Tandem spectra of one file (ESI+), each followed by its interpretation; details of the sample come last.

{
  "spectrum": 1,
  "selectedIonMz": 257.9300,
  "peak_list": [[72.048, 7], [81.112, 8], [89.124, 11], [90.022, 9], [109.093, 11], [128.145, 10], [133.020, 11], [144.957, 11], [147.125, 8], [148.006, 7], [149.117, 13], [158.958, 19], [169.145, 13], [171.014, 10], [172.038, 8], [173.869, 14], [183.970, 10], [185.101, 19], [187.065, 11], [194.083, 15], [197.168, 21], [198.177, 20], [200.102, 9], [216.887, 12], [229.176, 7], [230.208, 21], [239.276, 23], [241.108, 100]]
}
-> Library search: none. No formula scored well. Observed at 5.2 min.

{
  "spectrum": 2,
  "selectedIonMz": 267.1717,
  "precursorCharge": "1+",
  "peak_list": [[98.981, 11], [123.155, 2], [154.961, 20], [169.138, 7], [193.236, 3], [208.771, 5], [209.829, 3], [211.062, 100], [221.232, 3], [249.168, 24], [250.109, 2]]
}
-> Ion formula C12H28O4P+; adduct and structure open. This scan alone may not settle the call. Much of the strong signal is not assigned to this ion. Observed at 6.2 min.

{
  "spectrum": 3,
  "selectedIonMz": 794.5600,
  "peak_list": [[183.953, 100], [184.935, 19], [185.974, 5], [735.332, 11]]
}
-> Tentative composition C45H79NO8P+. The selected precursor is its M+2 isotope peak. Observed at 17.3 min.

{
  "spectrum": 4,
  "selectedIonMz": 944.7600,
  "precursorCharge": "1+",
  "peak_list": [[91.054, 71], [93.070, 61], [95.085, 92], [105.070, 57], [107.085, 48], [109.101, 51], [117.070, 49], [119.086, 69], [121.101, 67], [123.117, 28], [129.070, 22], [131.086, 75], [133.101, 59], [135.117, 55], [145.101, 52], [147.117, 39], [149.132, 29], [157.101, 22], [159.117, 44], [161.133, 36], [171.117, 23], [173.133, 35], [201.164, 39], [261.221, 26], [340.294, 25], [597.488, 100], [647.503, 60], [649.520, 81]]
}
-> Tentative composition C61H100NO6+. Observed at 26.2 min.

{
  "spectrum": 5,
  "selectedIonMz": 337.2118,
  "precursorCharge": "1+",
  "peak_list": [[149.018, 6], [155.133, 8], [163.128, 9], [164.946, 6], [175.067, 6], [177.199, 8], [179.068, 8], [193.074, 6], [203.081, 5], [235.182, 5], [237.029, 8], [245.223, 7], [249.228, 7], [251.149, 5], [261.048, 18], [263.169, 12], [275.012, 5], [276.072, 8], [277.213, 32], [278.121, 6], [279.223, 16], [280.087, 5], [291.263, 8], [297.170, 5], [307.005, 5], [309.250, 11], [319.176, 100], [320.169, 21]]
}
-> Tentative composition C18H29N2O4+. Observed at 31.9 min.

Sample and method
Species: Homo sapiens
Acquired on: LTQ Velos ETD
Method: LC-MS/MS lipidomics positive mode
Clinical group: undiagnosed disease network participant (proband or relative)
Material: blood plasma
Dataset: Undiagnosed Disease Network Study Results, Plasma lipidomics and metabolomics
